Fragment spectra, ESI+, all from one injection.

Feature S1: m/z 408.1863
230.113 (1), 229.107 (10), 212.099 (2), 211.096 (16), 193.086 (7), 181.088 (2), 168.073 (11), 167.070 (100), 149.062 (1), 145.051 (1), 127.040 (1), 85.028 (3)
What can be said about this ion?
[M+NH4]+ of C17H26O10; a weak lead is COc1cc(CC(O)CO)cc(OC)c1OC1OC(CO)C(O)C(O)C1O or something close to it. Elutes at 0.6 min.
Candidates for C17H26O10 [M+NH4]+, with the chance of each: COc1cc(CC(O)CO)cc(OC)c1OC1OC(CO)C(O)C(O)C1O 53%; Todatriol glucoside, COc1cc(CC(O)COC2OC(CO)C(O)C(O)C2O)cc(O)c1OC 10%; COc1cc(CC(O)COC2OC(CO)C(O)C(O)C2O)cc(OC)c1O 6%; none of these 31%
Annotated peaks: 229.107 C11H17O5+; 211.096 C11H15O4+; 193.086 C11H13O3+; 167.070 C9H11O3+

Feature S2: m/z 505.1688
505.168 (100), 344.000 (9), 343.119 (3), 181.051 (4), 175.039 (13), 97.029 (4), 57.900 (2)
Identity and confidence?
Tentative composition C23H30NaO11+. This scan alone may not settle the call. Elutes at 0.6 min.
Candidates for C23H30O11 [M+Na]+, with the chance of each: COc1cc(C(CO)C(O)c2ccc(OC3OC(CO)C(O)C(O)C3O)c(OC)c2)ccc1O 11%; none of these 89%
Annotated peaks: 505.168 C23H30NaO11+ precursor; 343.119 C19H19O6+; 175.039 C10H7O3+; 97.029 C5H5O2+

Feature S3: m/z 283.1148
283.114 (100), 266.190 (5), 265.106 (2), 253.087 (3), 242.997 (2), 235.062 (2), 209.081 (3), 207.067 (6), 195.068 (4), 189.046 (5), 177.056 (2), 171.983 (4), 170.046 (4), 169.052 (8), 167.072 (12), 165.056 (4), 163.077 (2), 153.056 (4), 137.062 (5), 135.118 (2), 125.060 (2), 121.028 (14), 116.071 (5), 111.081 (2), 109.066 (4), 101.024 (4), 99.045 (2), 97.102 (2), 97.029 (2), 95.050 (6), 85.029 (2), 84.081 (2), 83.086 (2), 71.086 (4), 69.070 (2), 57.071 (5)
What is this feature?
Precursor loses H2O to 265.106. Fragments with one fitting formula: 135.118 C10H15+, 116.071 C5H10NO2+, 109.066 C7H9O+, 97.102 C7H13+, 95.050 C6H7O+, 85.029 C4H5O2+, 84.081 C5H10N+, 83.086 C6H11+, 71.086 C5H11+, 69.070 C5H9+, 57.071 C4H9+. Commonly read as 84.081 (lysine or pipecolate immonium), though other structures fit. Elutes at 0.6 min.

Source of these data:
Sample origin: Homo sapiens
Acquired on: Q Exactive
Study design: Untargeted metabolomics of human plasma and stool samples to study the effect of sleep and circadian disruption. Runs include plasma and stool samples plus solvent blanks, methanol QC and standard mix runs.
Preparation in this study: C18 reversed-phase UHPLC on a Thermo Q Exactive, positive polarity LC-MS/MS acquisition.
Material: feces
Method: C18 RP-UHPLC, positive mode, Q Exactive
Title: ONR HumanStudy
